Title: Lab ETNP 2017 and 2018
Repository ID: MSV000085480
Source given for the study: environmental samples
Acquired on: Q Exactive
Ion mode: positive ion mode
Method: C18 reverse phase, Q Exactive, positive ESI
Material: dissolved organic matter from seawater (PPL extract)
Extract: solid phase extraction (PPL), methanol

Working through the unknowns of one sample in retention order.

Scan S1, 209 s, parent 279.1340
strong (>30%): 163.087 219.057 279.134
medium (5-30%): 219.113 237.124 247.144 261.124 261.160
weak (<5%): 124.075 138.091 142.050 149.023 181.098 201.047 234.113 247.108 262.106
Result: The ion is C14H19N2O4+. A better scan would help confirm this.
Fragment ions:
  138.091 C8H12NO+
  163.087 C9H11N2O+
  181.098 C9H13N2O2+ (loss of C5H6O2)
  219.113 C12H15N2O2+ (loss of C2H4O2)
  237.124 C12H17N2O3+ (loss of C2H2O)
  247.108 C13H15N2O3+ (loss of CH4O)
  261.124 C14H17N2O3+ (loss of H2O)
  279.134 C14H19N2O4+ precursor

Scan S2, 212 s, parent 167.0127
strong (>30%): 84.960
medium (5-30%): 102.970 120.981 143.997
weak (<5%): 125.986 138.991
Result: Reads as inorganic or metal-containing ion.

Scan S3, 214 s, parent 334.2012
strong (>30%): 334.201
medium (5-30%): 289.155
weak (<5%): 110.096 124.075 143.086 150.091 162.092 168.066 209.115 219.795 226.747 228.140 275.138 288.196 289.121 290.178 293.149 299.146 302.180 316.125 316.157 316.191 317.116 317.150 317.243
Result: Best ion formula, uncertain: C19H28NO4+. A better scan would help confirm this.

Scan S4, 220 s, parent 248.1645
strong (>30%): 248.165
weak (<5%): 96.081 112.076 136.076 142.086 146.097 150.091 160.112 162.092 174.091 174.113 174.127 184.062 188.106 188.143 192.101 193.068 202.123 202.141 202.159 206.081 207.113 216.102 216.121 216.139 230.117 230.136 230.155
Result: The ion is C15H22NO2+.
Fragment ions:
  96.081 C6H10N+
  112.076 C6H10NO+
  136.076 C8H10NO+
  142.086 C7H12NO2+
  146.097 C10H12N+
  150.091 C9H12NO+ (loss of C6H10O)
  160.112 C11H14N+ (loss of C4H8O2)
  162.092 C10H12NO+ (loss of C5H10O)
  174.091 C11H12NO+ (loss of C4H10O)
  174.127 C12H16N+ (loss of C3H6O2)
  188.106 C12H14NO+ (loss of C3H8O)
  188.143 C13H18N+ (loss of C2H4O2)
  192.101 C11H14NO2+ (loss of C4H8)
  202.123 C13H16NO+ (loss of C2H6O)
  202.159 C14H20N+ (loss of CH2O2)
  216.139 C14H18NO+ (loss of CH4O)
  230.155 C15H20NO+ (loss of H2O)
  248.165 C15H22NO2+ precursor

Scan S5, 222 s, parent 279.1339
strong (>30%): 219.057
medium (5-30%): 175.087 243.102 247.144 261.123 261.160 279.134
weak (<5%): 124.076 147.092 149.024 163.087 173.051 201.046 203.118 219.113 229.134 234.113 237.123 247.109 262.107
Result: Best ion formula, uncertain: C14H19N2O4+. A better scan would help confirm this.

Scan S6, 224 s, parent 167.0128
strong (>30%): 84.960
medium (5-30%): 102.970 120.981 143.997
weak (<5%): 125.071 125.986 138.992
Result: Reads as inorganic or metal-containing ion.

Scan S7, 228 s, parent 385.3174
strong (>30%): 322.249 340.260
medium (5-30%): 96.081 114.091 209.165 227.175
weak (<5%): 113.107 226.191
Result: Mass differences fit C2H7N to 340.260. Tentative formulas, best first: C20H41N4O3+ (100% of fragment height). Top candidate: [M+H]+ of C20H40N4O3. If C20H41N4O3+: peaks explained: 340.260 C18H34N3O3+, 322.249 C18H32N3O2+, 227.175 C12H23N2O2+, 209.165 C12H21N2O+, 114.091 C6H12NO+, 113.107 C6H13N2+, 96.081 C6H10N+.

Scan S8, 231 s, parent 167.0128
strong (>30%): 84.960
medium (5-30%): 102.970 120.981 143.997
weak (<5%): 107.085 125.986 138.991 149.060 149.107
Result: Reads as inorganic or metal-containing ion.
